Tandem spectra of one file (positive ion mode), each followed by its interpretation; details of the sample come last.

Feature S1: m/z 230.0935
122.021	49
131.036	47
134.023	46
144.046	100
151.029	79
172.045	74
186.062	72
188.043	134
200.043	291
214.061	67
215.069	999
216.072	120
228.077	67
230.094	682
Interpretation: Ion formula probably C12H12N3O2+. (p = 0.57). Retention 86 s.
Peak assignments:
  230.094 C12H12N3O2+ (precursor)
  215.069 C11H9N3O2+•
  214.061 C11H8N3O2+
  134.023 C7H4NO2+

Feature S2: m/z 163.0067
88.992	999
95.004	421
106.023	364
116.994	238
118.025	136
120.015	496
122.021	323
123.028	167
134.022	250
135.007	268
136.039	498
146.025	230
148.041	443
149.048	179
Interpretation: Likely metal adduct ion. (p = 0.54). Retention 78 s.

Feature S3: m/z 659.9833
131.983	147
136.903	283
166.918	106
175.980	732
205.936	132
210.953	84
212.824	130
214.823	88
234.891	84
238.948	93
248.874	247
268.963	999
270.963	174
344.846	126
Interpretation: Likely inorganic or metal-containing ion. (p = 0.80). Retention 15 s.

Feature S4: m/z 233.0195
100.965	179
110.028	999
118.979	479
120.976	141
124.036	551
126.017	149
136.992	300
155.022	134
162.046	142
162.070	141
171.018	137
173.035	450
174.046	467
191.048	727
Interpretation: Probably not a sample metabolite as such: calcium adduct ion, CaC10H11NOS+. (p = 0.57). Retention 23 s.

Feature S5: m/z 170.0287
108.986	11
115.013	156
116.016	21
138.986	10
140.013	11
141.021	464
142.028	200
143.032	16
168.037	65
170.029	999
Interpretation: Probably not a sample metabolite as such: calcium adduct ion, CaC9H8N+. (p = 0.57). Retention 158 s.

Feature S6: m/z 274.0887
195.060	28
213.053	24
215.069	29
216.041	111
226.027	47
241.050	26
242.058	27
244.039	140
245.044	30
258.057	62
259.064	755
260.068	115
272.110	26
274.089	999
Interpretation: Ranked ion formulas (unconfirmed): C18H12NO2+ (34% of fragment height). Retention 44 s.

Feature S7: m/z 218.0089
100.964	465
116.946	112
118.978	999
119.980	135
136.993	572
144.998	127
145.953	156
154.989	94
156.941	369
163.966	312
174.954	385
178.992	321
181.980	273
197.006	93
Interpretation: Likely inorganic or metal-containing ion. (p = 0.80). Retention 13 s.

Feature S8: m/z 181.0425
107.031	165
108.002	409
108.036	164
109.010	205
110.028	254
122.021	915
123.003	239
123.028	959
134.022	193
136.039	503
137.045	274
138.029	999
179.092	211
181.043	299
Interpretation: Unassigned. Retention 44 s.

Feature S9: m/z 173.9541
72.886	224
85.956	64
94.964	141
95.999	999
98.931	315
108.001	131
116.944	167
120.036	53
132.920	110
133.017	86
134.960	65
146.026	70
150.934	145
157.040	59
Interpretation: Likely inorganic or metal-containing ion. A better scan would help confirm this. (p = 0.73). Retention 9 s.

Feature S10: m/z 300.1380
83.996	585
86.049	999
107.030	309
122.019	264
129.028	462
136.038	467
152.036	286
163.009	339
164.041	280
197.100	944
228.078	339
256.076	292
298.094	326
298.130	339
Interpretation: No annotation. Retention 98 s.

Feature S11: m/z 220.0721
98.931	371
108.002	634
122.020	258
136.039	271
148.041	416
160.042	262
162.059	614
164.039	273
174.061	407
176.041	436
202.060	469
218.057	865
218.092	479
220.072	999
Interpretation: Ion C10H10N3O3+, likely [M+H]+ of C10H9N3O3; structure open. Some main peaks are unassigned, so the spectrum may be mixed. Retention 69 s.

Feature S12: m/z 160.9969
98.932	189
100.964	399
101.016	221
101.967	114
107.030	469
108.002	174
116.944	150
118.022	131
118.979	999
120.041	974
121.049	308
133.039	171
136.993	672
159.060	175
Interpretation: Likely inorganic or metal-containing ion. A better scan would help confirm this. (p = 0.73). Retention 24 s.

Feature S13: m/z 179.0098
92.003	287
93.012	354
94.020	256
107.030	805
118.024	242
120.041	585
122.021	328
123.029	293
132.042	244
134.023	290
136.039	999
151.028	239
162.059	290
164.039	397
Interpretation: Likely inorganic or metal-containing ion. A better scan would help confirm this. (p = 0.50). Retention 24 s.

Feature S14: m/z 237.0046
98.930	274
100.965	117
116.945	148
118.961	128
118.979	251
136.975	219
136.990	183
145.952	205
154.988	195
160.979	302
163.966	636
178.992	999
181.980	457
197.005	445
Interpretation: Likely inorganic or metal-containing ion. (p = 0.80). Retention 12 s.

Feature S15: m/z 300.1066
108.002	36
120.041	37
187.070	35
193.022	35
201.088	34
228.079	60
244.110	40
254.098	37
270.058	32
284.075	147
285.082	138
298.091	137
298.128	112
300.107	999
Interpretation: Unassigned. Retention 157 s.

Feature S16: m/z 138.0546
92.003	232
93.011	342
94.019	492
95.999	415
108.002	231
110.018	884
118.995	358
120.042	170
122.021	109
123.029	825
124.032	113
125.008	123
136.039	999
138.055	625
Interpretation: Ion formula probably C7H8NO2+. A better scan would help confirm this. Some main peaks are unassigned, so the spectrum may be mixed. Retention 28 s.

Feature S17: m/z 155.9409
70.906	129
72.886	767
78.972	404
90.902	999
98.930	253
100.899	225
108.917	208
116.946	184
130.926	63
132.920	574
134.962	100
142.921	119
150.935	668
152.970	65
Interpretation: Likely inorganic or metal-containing ion. (p = 0.80). Retention 2 s.

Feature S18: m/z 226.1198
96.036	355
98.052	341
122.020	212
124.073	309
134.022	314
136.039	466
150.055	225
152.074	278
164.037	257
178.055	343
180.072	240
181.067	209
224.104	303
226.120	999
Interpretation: Ion formula probably C10H16N3O3+. Some main peaks are unassigned, so the spectrum may be mixed. Retention 39 s.

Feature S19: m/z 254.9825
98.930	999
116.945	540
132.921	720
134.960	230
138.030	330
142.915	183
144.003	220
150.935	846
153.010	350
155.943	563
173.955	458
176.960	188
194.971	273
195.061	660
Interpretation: Likely inorganic or metal-containing ion. (p = 0.80). Retention 10 s.

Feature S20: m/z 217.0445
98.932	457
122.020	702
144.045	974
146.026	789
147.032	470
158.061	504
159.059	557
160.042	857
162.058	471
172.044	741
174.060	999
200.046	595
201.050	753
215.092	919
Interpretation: Likely inorganic or metal-containing ion. A better scan would help confirm this. (p = 0.76). Retention 136 s.

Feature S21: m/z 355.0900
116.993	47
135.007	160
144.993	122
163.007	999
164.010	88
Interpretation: Ranked ion formulas (unconfirmed): C16H14F3N2O4+ (100% of fragment height). Retention 117 s.

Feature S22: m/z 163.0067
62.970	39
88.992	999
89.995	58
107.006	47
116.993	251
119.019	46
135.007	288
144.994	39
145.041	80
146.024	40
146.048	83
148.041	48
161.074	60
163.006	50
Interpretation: Likely metal adduct ion. (p = 0.52). Retention 104 s.

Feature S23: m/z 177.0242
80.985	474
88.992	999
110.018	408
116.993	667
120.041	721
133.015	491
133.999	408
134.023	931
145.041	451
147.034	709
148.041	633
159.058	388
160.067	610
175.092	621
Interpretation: Probably not a sample metabolite as such: calcium adduct ion, CaC5H12NOCl+. (p = 0.59). Retention 158 s.

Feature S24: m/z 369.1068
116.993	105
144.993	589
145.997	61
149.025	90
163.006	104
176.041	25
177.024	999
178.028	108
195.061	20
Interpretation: Ranked ion formulas (unconfirmed): C17H16F3N2O4+ (96% of fragment height). Retention 123 s.

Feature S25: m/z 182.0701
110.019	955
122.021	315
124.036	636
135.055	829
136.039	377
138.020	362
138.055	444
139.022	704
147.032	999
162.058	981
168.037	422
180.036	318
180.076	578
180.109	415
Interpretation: Losses from the precursor: H2O + NH3 to 147.032. Fragments with one fitting formula: 138.055 C7H8NO2+. Retention 153 s.

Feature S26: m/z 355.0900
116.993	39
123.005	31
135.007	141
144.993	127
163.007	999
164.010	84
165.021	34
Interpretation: Ranked ion formulas (unconfirmed): C16H14F3N2O4+ (100% of fragment height). Retention 76 s.

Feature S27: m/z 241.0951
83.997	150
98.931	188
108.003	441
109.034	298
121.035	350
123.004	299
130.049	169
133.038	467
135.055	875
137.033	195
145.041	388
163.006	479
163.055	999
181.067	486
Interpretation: Unknown. Retention 100 s.

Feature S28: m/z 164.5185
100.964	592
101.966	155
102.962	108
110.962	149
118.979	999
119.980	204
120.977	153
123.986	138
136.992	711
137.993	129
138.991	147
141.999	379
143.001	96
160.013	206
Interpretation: Likely inorganic or metal-containing ion. (p = 0.80). Retention 12 s.

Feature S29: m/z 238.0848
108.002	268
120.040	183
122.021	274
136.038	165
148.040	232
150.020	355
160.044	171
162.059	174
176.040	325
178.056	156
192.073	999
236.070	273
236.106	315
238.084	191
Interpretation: Ion formula probably C10H12N3O4+. This ion alone may not settle the call. Some main peaks are unassigned, so the spectrum may be mixed. Retention 60 s.

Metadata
Mass spectrometer: impact HD
Preparation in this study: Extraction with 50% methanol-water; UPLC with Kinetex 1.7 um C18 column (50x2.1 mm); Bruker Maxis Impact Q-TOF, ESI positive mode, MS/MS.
Sample metadata: material: ground coffee culture extract; run type: medium control; extract: 50% methanol in water; time: day 2
Title: Paenibacillus and Pseudomonas | coffee culture | MS POS
MassIVE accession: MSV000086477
